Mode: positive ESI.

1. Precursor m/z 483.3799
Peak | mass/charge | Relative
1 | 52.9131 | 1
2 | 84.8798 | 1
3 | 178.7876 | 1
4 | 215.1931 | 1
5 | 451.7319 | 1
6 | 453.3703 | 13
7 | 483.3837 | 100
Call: Losses from the precursor: CH2O to 453.3703. Tentative composition C30H52NaO3+. (p = 0.62). Retention 478 s.
Chance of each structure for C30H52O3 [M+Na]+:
  Protopanaxadiol, CC(C)=CCCC(C)(O)C1CCC2(C)C1C(O)CC1C3(C)CCC(O)C(C)(C)C3CCC12C, p=47%
  something else, p=53%

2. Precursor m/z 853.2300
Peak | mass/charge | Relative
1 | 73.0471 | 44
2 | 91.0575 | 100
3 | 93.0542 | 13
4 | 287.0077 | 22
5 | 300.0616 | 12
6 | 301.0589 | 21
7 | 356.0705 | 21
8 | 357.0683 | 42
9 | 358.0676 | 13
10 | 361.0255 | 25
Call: Low-mass fragments fit 93.0542 C3H9O3+. Retention 681 s.

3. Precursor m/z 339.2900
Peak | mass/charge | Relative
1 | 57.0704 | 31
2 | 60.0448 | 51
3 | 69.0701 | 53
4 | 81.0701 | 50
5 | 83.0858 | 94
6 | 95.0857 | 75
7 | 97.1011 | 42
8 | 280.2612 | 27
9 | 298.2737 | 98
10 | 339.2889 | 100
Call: Peaks explained: 95.0857 C7H11+, 83.0858 C6H11+, 69.0701 C5H9+. The ion is C21H39O3+. (p = 0.98). Retention 434 s.

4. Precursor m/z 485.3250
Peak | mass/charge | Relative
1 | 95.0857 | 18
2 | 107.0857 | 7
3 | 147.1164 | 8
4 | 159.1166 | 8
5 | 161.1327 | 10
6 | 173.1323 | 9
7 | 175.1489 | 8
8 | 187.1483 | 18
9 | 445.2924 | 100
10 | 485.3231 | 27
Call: Tentative composition C30H45O5+. A better scan would help confirm this. Retention 316 s.

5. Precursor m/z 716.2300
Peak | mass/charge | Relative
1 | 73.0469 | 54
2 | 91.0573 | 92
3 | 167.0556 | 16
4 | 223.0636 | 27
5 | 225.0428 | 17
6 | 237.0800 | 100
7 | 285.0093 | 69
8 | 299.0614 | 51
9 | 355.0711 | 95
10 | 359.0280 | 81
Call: Reads as siloxane background ion. (p = 0.95). Retention 588 s.

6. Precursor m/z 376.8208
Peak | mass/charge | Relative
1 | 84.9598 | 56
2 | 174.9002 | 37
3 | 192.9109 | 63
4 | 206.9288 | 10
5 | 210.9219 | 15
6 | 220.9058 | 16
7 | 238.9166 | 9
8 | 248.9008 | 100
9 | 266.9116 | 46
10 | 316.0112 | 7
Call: Reads as inorganic or metal-containing ion. (p = 0.80). Retention 722 s.

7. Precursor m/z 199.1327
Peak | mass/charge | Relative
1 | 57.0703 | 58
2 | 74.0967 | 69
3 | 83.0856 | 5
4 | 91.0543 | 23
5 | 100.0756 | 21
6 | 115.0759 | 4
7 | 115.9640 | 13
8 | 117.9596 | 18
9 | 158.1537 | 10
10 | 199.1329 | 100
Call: Tentative composition C11H19O3+. This spectrum alone may not be enough to confirm it. Retention 539 s.

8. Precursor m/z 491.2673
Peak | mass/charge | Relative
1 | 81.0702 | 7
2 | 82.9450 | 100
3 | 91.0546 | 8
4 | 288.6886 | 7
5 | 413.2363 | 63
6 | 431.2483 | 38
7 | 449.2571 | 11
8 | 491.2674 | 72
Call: Losses from the precursor: C2H2O to 449.2571. Low-mass fragments fit 91.0546 C7H7+, 81.0702 C6H9+. Retention 405 s.

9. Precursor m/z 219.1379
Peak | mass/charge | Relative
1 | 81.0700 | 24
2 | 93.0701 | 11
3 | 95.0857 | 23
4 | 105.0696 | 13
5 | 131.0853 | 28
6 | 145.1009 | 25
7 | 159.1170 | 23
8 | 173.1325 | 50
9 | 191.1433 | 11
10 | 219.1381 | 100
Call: Losses from the precursor: CO to 191.1433, CH2O2 to 173.1325, C2H4O2 to 159.1170. Low-mass fragments fit 173.1325 C13H17+, 145.1009 C11H13+, 131.0853 C10H11+, 95.0857 C7H11+, 81.0700 C6H9+. Retention 233 s.

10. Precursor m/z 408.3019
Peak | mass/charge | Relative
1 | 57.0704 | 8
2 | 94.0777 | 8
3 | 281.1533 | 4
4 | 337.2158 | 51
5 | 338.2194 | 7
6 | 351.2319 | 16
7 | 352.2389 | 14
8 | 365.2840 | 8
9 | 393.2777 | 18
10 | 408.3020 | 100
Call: Losses from the precursor: C4H8 to 352.2389. Low-mass fragments fit 57.0704 C4H9+. Formula candidates: C26H38N3O+, score 0.13. Retention 585 s.

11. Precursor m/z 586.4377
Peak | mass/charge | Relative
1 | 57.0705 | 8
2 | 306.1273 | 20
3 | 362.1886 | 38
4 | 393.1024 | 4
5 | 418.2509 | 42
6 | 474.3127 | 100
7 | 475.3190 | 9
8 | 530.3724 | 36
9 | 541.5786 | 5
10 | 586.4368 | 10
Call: Ion C36H61NO3P+, likely [M+H]+ of C36H60NO3P; structure open. Likely class: Benzene and substituted derivatives. (p = 0.82). Retention 608 s.
Chance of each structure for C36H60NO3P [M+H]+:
  CCCCN(CCCC)P(=O)(Oc1ccc(C(C)(C)C)cc1C(C)(C)C)Oc1ccc(C(C)(C)C)cc1C(C)(C)C (in silico), p=11%
  CC(C)(C)c1cc(C(C)(C)C)c(OP(N)(=O)Oc2c(C(C)(C)C)cc(C(C)(C)C)cc2C(C)(C)C)c(C(C)(C)C)c1 (in silico), p=3%
  something else, p=86%

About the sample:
Sample origin: Mus musculus
Acquired on: Q Exactive
Preparation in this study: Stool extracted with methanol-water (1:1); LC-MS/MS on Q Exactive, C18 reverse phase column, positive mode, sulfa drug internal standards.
Treatment: BBS (control)
Extract: methanol-water (1:1)
Material: stool
Sleep: sleep deprivation
Method: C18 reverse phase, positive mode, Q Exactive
Latitude and longitude as deposited: 42.06 N, 87.67 W
Strain: C57BL/6N
Time: pre sleep deprivation
Dataset: ONR Primary - Stool
Keywords: sleep, GNPS, ONR, Stool, Metabolomics
MassIVE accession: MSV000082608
